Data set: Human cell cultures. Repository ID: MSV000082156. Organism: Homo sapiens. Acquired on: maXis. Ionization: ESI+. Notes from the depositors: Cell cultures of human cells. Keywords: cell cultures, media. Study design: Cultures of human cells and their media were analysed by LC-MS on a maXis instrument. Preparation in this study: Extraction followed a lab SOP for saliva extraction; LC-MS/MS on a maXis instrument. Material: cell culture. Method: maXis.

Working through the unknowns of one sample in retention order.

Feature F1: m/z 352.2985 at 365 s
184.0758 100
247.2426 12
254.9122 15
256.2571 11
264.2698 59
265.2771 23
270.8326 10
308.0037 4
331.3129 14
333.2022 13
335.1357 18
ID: Candidate ion formulas, none certain: C20H38N3O2+ 0.21.

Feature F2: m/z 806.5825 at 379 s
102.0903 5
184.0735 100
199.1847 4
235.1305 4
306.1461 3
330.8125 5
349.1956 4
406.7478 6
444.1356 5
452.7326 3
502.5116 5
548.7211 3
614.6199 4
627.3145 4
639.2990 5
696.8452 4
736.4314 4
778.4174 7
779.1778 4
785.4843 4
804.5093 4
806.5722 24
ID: A weak lead: PC 38:6, C46H80NO8P, [M+H]+. This scan alone may not settle the call. Confidence 0.62.
Peak assignments: 102.0903 C5H12NO+; 184.0735 C5H15NO4P+; 806.5722 precursor

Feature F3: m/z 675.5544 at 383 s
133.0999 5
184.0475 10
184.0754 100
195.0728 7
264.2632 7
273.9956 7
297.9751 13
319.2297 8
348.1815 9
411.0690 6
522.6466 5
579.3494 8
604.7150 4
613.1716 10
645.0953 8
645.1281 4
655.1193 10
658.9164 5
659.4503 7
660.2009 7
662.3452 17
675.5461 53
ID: Likely the lipid SM 32:1;O2 (C37H75N2O6P, [M+H]+). This scan alone may not settle the call. Confidence 0.79.
Peak assignments: 133.0999 C10H13+; 675.5461 precursor
